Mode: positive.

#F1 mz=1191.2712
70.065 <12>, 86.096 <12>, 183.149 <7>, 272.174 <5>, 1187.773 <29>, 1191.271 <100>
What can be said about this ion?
Fragments with one fitting formula: 86.096 C5H12N+, 70.065 C4H8N+. Commonly read as 86.096 (leucine or isoleucine immonium), 70.065 (proline immonium), though other structures fit. Observed at 10.0 min.

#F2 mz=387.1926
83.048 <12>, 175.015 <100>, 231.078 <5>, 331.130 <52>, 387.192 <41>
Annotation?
Precursor loses C4H8 to 331.130. Candidate ion formulas, none certain: C19H32O6P+ (score 0.56, explains 78%); C24H28NaO3+ (score 0.10, explains 78%). The first would be C19H31O6P as [M+H]+. Assuming C19H32O6P+: fragments: 331.130 C15H24O6P+, 231.078 C10H16O4P+, 175.015 C6H8O4P+, 83.048 C5H7O+. Observed at 11.0 min.

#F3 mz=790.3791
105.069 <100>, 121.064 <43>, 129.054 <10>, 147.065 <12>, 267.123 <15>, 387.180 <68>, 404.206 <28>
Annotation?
C44H56NO12+; most likely C22H26O6 as [2M+NH4]+. No structure assigned. This ion alone may not settle the call. Observed at 10.2 min.
Peak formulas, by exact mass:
- 404.206 = C22H30NO6+
- 387.180 = C22H27O6+
- 267.123 = C14H19O5+
- 147.065 = C6H11O4+
- 129.054 = C6H9O3+
- 121.064 = C8H9O+
- 105.069 = C8H9+

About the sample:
Species: Montastraea cavernosa
Acquired on: impact II
Preparation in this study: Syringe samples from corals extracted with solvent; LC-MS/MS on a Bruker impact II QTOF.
Run details: material: coral syringe sample; treatment: control paste
Title: Broward County SCTLD Diseased, Recovered, Healthy Corals, Cultured Symbiodiniaceae
